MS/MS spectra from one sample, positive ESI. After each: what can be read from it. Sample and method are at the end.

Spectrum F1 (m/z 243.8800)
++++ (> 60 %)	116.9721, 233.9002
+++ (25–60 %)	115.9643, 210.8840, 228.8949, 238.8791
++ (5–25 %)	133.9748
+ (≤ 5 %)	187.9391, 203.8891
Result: Likely inorganic or metal-containing ion. Estimated probability 0.80. RT = 8.4 min

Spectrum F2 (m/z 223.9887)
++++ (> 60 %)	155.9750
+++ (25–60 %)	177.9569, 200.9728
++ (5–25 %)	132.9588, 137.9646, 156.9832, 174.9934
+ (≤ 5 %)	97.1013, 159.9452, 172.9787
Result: Likely inorganic or metal-containing ion. Estimated probability 0.80. RT = 8.4 min

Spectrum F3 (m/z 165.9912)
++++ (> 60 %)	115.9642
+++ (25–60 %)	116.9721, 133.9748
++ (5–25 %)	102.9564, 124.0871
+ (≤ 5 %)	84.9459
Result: Likely inorganic or metal-containing ion. Estimated probability 0.80. RT = 8.5 min

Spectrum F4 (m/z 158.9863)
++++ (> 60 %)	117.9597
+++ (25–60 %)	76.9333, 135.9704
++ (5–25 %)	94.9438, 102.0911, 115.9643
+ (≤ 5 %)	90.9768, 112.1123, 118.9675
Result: Likely inorganic or metal-containing ion. Estimated probability 0.80. RT = 8.5 min

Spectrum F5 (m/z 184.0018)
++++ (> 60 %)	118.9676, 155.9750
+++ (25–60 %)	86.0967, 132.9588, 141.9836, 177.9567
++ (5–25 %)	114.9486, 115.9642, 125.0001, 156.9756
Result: Likely inorganic or metal-containing ion. Estimated probability 0.80. RT = 8.5 min

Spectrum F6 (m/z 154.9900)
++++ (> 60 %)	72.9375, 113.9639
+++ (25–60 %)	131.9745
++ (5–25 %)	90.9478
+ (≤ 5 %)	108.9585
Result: Likely inorganic or metal-containing ion. Estimated probability 0.80. RT = 8.5 min

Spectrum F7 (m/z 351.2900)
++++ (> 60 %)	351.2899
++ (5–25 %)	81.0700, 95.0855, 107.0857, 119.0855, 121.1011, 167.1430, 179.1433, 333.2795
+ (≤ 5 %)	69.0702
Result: Tentatively 3,4-Dimethyl-5-pentyl-2-furanundecanoic acid, CCCCCc1oc(CCCCCCCCCCC(=O)O)c(C)c1C or a related isomer (C22H38O3, [M+H]+). Estimated probability 0.62. RT = 8.5 min.
Structure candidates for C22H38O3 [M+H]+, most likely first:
- 3,4-Dimethyl-5-pentyl-2-furanundecanoic acid, CCCCCc1oc(CCCCCCCCCCC(=O)O)c(C)c1C, p=62%
- other, p=38%
Peak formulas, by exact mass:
- 69.0702 C5H9+
- 81.0700 C6H9+
- 95.0855 C7H11+
- 107.0857 C8H11+
- 119.0855 C9H11+
- 121.1011 C9H13+
- 167.1430 C11H19O+ (C11H20O2 lost)
- 179.1433 C12H19O+ (C10H20O2 lost)
- 333.2795 C22H37O2+ (H2O lost)
- 351.2899 C22H39O3+ precursor

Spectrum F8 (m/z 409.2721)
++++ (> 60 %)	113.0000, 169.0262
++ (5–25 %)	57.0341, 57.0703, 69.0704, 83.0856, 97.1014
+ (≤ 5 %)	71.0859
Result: C20H42O6P+; most likely C20H41O6P as [M+H]+. No structure assigned. Estimated probability 0.90. RT = 8.5 min.
Structure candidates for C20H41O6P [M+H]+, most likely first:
- CCCCCCCCCCCCCCCC1OCC(COP(=O)(O)OC)O1 (in silico), p=19%
- other, p=81%
Peak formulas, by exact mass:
- 57.0341 C3H5O+
- 57.0703 C4H9+
- 69.0704 C5H9+
- 71.0859 C5H11+
- 83.0856 C6H11+
- 97.1014 C7H13+
- 113.0000 CH6O4P+
- 169.0262 C4H10O5P+

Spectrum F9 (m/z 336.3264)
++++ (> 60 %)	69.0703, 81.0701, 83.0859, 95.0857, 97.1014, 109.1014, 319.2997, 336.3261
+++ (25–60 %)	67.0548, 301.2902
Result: A weak lead: FA 22:2 amide, C22H41NO, [M+H]+. Estimated probability 0.51. RT = 8.6 min.
Peak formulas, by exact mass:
- 67.0548 C5H7+
- 69.0703 C5H9+
- 81.0701 C6H9+
- 83.0859 C6H11+
- 95.0857 C7H11+
- 97.1014 C7H13+
- 109.1014 C8H13+
- 301.2902 C22H37+ (H2O + NH3 lost)
- 319.2997 C22H39O+ (NH3 lost)
- 336.3261 C22H42NO+ precursor

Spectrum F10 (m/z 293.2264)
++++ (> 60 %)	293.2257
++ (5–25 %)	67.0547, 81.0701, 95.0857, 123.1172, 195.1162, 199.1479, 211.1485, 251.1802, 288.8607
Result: Ion formula probably C22H29+. Estimated probability 0.71. RT = 8.6 min.
Peak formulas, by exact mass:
- 67.0547 C5H7+
- 81.0701 C6H9+
- 95.0857 C7H11+ (C15H18 lost)
- 123.1172 C9H15+ (C13H14 lost)
- 195.1162 C15H15+ (C7H14 lost)
- 199.1479 C15H19+ (C7H10 lost)
- 211.1485 C16H19+ (C6H10 lost)
- 251.1802 C19H23+ (C3H6 lost)
- 293.2257 C22H29+ precursor

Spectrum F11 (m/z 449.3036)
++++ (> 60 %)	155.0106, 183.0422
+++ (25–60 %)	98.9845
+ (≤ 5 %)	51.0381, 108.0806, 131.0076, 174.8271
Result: Ion formula probably C23H46O6P+. This scan alone may not settle the call. Estimated probability 0.70. RT = 8.6 min.
Peak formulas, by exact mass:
- 98.9845 H4O4P+
- 155.0106 C3H8O5P+
- 183.0422 C5H12O5P+

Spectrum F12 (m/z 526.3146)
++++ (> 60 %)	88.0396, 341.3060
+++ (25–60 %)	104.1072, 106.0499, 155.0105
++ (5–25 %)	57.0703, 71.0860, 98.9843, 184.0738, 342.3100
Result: A weak lead: LPS 18:0, C24H48NO9P, [M+H]+. Estimated probability 0.92. RT = 8.7 min.
Peak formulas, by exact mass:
- 57.0703 C4H9+
- 71.0860 C5H11+
- 88.0396 C3H6NO2+
- 98.9843 H4O4P+
- 104.1072 C5H14NO+
- 106.0499 C3H8NO3+
- 155.0105 C3H8O5P+
- 184.0738 C5H15NO4P+
- 341.3060 C21H41O3+ (C3H8NO6P lost)

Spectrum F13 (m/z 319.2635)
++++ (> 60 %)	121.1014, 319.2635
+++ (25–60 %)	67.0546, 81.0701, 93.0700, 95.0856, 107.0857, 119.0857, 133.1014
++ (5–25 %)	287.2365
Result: A weak lead: FA 20:3;O methyl ester, C21H36O3, [M+H-H2O]+. Estimated probability 0.74. RT = 8.7 min.
Peak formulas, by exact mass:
- 67.0546 C5H7+
- 81.0701 C6H9+
- 93.0700 C7H9+
- 95.0856 C7H11+
- 107.0857 C8H11+
- 119.0857 C9H11+
- 121.1014 C9H13+ (C12H22O2 lost)
- 133.1014 C10H13+ (C11H22O2 lost)
- 287.2365 C20H31O+ (CH4O lost)
- 319.2635 C21H35O2+ precursor

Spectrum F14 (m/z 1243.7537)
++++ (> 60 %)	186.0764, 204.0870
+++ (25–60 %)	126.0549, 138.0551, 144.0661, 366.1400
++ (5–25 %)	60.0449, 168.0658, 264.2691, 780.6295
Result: Tentatively iGb4Cer t18:0/16:1, CCCCCCC=CCCCCCCCC(=O)NC(COC1OC(CO)C(OC2OC(CO)C(O)C(OC3OC(CO)C(O)C(OC4OC(CO)C(O)C(O)C4NC(C)=O)C3O)C2O)C(O)C1O)C(O)C(O)CCCCCCCCCCCCCC or a related isomer (C60H110N2O24, [M+H]+). Likely class: Sphingolipids. Estimated probability 0.52. RT = 8.7 min.
Peak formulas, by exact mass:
- 60.0449 C2H6NO+
- 126.0549 C6H8NO2+
- 138.0551 C7H8NO2+
- 144.0661 C6H10NO3+
- 168.0658 C8H10NO3+
- 186.0764 C8H12NO4+
- 204.0870 C8H14NO5+
- 264.2691 C18H34N+
- 366.1400 C14H24NO10+

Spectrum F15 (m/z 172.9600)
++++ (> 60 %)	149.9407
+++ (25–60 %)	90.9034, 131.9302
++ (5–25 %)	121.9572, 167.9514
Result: Likely inorganic or metal-containing ion. Estimated probability 0.80. RT = 8.7 min

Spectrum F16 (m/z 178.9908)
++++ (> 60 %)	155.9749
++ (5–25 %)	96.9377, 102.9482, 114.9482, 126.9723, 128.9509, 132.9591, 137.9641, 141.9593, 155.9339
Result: Likely inorganic or metal-containing ion. Estimated probability 0.80. RT = 8.7 min

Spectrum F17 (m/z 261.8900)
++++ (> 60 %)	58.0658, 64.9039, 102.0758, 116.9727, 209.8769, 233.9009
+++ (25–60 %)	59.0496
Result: Likely inorganic or metal-containing ion. Estimated probability 0.65. RT = 8.7 min

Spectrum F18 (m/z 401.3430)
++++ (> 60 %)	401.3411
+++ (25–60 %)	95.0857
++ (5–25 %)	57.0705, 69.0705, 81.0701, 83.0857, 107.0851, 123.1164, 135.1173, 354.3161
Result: [M+H]+ of C27H44O2; best candidate, uncertain: Calcidiol, C=C1CCC(O)CC1=CC=C1CCCC2(C)C1CCC2C(C)CCCC(C)(C)O. Estimated probability 0.61. RT = 8.8 min.
Structure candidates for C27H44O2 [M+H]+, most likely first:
- Calcidiol, C=C1CCC(O)CC1=CC=C1CCCC2(C)C1CCC2C(C)CCCC(C)(C)O, p=61%
- 7-Oxocholesterol, CC(C)CCCC(C)C1CCC2C3C(=O)C=C4CC(O)CCC4(C)C3CCC12C, p=6%
- CC(C)CCCC(C)C1CC2C3C(C)CC4OC(=O)C=CC4(C)C3CCC2(C)C1, p=4%
- CC(C)CCCC(C)C1CCC2C3C(C)CC4OC(=O)C=CC4(C)C3CCC12C, p=3%
- other, p=26%
Peak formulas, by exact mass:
- 57.0705 C4H9+
- 69.0705 C5H9+
- 81.0701 C6H9+
- 83.0857 C6H11+
- 95.0857 C7H11+
- 107.0851 C8H11+
- 123.1164 C9H15+
- 135.1173 C10H15+
- 401.3411 C27H45O2+ precursor

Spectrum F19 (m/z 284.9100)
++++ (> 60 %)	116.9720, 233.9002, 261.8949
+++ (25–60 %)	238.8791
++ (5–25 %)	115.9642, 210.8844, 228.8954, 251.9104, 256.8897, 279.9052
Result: Likely inorganic or metal-containing ion. Estimated probability 0.80. RT = 8.8 min

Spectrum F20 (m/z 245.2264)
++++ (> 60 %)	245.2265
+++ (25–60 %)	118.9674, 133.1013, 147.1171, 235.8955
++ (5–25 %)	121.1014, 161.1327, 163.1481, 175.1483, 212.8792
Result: Ion formula C18H29+; adduct and structure open. Estimated probability 0.96. RT = 8.9 min.
Structure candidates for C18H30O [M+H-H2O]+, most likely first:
- octadeca-7,9,12,15-tetraen-6-ol, CCC=CCC=CCC=CC=CC(O)CCCCC, p=14%
- octadeca-4,6,9,12-tetraen-3-ol, CCCCCC=CCC=CCC=CC=CC(O)CC, p=9%
- other, p=77%
Peak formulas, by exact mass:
- 121.1014 C9H13+ (C9H16 lost)
- 133.1013 C10H13+ (C8H16 lost)
- 147.1171 C11H15+ (C7H14 lost)
- 161.1327 C12H17+ (C6H12 lost)
- 163.1481 C12H19+ (C6H10 lost)
- 175.1483 C13H19+ (C5H10 lost)
- 245.2265 C18H29+ precursor

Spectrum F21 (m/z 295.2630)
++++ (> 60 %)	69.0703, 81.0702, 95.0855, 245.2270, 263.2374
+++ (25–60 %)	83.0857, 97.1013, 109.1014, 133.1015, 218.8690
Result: A weak lead: FA 18:1;O methyl ester, C19H36O3, [M+H-H2O]+. Estimated probability 0.65. RT = 8.9 min.
Peak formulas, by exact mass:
- 69.0703 C5H9+
- 81.0702 C6H9+
- 83.0857 C6H11+
- 95.0855 C7H11+
- 97.1013 C7H13+ (C12H22O2 lost)
- 109.1014 C8H13+ (C11H22O2 lost)
- 133.1015 C10H13+ (C9H22O2 lost)
- 245.2270 C18H29+ (CH6O2 lost)
- 263.2374 C18H31O+ (CH4O lost)

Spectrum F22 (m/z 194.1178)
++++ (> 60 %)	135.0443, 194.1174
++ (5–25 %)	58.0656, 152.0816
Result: C11H16NO2+; most likely C11H15NO2 as [M+H]+. No structure assigned. This scan alone may not settle the call. Estimated probability 0.90. RT = 8.9 min.
Structure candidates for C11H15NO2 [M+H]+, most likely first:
- 1,3-Benzodioxolylbutanamine, CCC(N)Cc1ccc2c(c1)OCO2, p=10%
- 3-[[ethyl(methyl)amino]methyl]benzoic acid, CCN(C)Cc1cccc(C(=O)O)c1, p=4%
- other, p=86%
Peak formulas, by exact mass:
- 58.0656 C3H8N+ (C8H8O2 lost)
- 135.0443 C8H7O2+ (C3H9N lost)
- 194.1174 C11H16NO2+ precursor

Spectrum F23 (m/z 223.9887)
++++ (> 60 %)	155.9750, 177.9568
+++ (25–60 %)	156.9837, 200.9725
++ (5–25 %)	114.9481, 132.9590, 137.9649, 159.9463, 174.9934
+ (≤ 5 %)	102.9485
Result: Likely inorganic or metal-containing ion. Estimated probability 0.80. RT = 8.9 min

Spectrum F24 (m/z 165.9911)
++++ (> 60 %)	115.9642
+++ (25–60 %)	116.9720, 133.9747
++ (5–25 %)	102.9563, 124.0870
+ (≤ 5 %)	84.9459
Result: Likely inorganic or metal-containing ion. Estimated probability 0.80. RT = 9.0 min

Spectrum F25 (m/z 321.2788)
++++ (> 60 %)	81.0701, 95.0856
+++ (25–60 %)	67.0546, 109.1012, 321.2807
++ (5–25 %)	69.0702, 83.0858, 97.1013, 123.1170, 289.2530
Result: A weak lead: FA 20:2;O methyl ester, C21H38O3, [M+H-H2O]+. Estimated probability 0.85. RT = 9.0 min.
Peak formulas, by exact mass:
- 67.0546 C5H7+
- 69.0702 C5H9+
- 81.0701 C6H9+
- 83.0858 C6H11+
- 95.0856 C7H11+
- 97.1013 C7H13+
- 109.1012 C8H13+
- 123.1170 C9H15+ (C12H22O2 lost)
- 289.2530 C20H33O+ (CH4O lost)
- 321.2807 C21H37O2+ precursor

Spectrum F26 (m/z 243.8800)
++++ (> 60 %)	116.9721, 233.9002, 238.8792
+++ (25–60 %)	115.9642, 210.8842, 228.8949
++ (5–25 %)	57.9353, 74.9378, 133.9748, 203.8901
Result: Likely inorganic or metal-containing ion. Estimated probability 0.80. RT = 9.0 min

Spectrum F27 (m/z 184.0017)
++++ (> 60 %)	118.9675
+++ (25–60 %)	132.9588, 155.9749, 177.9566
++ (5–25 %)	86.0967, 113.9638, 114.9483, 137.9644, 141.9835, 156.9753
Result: Likely inorganic or metal-containing ion. Estimated probability 0.80. RT = 9.0 min

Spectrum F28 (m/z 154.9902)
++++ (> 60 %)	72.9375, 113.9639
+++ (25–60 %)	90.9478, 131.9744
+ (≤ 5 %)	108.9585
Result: Likely inorganic or metal-containing ion. Estimated probability 0.80. RT = 9.0 min

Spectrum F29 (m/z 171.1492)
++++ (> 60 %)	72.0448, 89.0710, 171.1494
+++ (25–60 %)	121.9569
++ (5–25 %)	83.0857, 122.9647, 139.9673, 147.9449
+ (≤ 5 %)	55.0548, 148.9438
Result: C9H19N2O+; most likely C9H18N2O as [M+H]+. No structure assigned. Estimated probability 0.84. RT = 9.1 min.
Structure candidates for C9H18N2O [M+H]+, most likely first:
- 3-Cyclohexyl-1,1-dimethylurea, CN(C)C(=O)NC1CCCCC1, p=24%
- other, p=76%
Peak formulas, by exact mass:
- 55.0548 C4H7+ (C5H12N2O lost)
- 72.0448 C3H6NO+ (C6H13N lost)
- 83.0857 C6H11+ (C3H8N2O lost)
- 89.0710 C3H9N2O+ (C6H10 lost)
- 171.1494 C9H19N2O+ precursor

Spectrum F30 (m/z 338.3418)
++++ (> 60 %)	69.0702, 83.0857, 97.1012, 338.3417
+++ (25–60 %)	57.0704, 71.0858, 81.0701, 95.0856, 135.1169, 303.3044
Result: C22H44NO+; most likely C22H43NO as [M+H]+. No structure assigned. Likely class: Fatty Acyls. Estimated probability 0.95. RT = 9.1 min.
Peak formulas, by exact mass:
- 57.0704 C4H9+
- 69.0702 C5H9+
- 71.0858 C5H11+
- 81.0701 C6H9+
- 83.0857 C6H11+
- 95.0856 C7H11+
- 97.1012 C7H13+
- 135.1169 C10H15+
- 303.3044 C22H39+ (H2O + NH3 lost)
- 338.3417 C22H44NO+ precursor

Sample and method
Organism or sample type: Mus musculus
Mass spectrometer: Q Exactive
Sample: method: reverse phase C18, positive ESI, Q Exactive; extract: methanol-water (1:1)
Data set: ABX 3D Mouse Plates 1-16
